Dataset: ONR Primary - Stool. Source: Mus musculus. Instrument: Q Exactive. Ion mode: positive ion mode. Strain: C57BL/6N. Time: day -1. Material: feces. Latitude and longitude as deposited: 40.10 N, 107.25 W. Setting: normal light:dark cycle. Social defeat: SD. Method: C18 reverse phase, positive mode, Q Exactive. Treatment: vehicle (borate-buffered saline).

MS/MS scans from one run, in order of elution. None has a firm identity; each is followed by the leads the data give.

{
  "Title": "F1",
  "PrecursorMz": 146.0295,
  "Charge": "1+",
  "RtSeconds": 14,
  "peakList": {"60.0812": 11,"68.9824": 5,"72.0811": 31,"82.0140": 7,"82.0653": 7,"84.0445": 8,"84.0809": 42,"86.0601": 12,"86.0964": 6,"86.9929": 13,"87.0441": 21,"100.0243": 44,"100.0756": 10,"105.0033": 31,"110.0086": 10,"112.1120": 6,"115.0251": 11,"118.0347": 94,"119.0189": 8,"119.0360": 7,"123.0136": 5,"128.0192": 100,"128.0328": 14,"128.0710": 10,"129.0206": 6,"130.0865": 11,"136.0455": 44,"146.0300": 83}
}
Probably not a sample metabolite as such: magnesium adduct ion, MgC3H8NO4+.

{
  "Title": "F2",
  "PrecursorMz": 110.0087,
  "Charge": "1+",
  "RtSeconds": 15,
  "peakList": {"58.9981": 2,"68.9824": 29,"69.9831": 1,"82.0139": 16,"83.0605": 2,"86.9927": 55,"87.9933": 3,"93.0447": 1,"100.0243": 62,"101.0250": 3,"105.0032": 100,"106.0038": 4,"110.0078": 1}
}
Probably not a sample metabolite as such: magnesium adduct ion, MgC3H4NO2+.

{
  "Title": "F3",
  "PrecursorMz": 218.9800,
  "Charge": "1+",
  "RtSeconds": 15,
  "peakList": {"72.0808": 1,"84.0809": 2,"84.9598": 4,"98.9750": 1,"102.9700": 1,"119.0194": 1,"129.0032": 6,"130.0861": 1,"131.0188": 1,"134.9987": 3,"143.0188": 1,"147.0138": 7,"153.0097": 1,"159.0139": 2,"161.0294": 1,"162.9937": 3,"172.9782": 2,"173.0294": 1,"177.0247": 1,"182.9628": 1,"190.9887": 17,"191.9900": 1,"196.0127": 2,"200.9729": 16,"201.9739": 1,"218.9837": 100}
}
Reads as inorganic or metal-containing ion. A better scan would help confirm this.

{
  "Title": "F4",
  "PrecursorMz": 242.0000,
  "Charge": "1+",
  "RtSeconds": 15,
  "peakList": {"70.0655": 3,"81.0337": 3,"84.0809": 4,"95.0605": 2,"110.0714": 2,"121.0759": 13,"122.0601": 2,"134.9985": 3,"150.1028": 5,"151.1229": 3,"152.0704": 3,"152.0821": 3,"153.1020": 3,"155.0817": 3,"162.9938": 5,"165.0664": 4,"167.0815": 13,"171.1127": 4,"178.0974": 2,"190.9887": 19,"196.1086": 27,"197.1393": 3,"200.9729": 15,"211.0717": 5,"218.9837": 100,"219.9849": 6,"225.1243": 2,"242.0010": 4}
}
Reads as inorganic or metal-containing ion. A better scan would help confirm this.

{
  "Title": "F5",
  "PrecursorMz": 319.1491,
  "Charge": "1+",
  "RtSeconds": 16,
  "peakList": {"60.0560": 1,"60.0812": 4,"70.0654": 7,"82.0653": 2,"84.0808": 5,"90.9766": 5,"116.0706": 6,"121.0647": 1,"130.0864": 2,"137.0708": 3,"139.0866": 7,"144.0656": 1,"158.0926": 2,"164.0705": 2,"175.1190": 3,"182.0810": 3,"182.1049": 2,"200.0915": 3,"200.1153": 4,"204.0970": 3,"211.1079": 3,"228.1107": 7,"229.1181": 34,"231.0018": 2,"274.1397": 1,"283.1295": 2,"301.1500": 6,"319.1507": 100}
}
Losses from the precursor: C6H12O6 to 139.0866, C8H13NO5 to 116.0706. Small ions: 158.0926 C6H12N3O2+, 139.0866 C7H11N2O+, 137.0708 C7H9N2O+, 130.0864 C6H12NO2+, 116.0706 C5H10NO2+, 84.0808 C5H10N+, 70.0654 C4H8N+, 60.0812 C3H10N+. Commonly read as 70.0654 (proline immonium), though other structures fit. Tentative formulas, best first: C13H23N2O7+ 0.20.

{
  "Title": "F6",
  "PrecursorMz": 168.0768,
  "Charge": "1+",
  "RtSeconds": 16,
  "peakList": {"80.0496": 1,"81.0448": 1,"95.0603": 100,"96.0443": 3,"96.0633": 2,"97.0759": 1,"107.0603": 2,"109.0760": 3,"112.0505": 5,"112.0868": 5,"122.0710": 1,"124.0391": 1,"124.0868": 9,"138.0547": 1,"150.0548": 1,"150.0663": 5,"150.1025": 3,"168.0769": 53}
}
Likely Spinacine, O=C(O)C1Cc2[nH]cnc2CN1 (C7H9N3O2, [M+H]+).
Structure candidates for C7H9N3O2 [M+H]+, most likely first: Spinacine, O=C(O)C1Cc2[nH]cnc2CN1, p=0.84; other, p=0.16
Annotated peaks: 95.0603 = C5H7N2+ (loss of C2H3NO2); 112.0505 = C4H6N3O+ (loss of C3H4O); 112.0868 = C5H10N3+ (loss of C2O2); 124.0868 = C6H10N3+ (loss of CO2); 150.0663 = C7H8N3O+ (loss of H2O); 168.0769 = precursor

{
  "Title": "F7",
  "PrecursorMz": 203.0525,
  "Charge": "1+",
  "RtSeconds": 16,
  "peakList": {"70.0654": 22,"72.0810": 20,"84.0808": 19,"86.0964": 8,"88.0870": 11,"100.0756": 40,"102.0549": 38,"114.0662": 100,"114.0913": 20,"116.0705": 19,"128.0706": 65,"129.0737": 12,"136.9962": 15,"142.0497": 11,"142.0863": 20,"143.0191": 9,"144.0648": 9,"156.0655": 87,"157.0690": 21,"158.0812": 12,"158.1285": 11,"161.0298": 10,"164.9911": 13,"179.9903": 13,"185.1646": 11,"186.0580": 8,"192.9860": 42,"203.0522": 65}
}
No confident match or formula.

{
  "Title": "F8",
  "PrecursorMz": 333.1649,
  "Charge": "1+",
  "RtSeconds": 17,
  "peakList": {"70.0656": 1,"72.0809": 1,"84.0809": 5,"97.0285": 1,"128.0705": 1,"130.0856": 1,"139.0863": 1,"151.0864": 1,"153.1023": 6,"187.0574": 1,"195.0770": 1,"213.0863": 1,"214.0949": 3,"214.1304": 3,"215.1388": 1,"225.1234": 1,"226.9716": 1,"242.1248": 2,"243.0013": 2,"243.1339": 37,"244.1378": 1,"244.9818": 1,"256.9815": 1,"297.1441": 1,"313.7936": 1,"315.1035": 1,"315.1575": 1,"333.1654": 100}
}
Likely formula C14H24N2O7 ([M+H]+, ion C14H25N2O7+). A better scan would help confirm this.
Annotated peaks: 84.0809 = C5H10N+; 153.1023 = C8H13N2O+ (loss of C6H12O6); 243.1339 = C11H19N2O4+ (loss of C3H6O3); 333.1654 = precursor
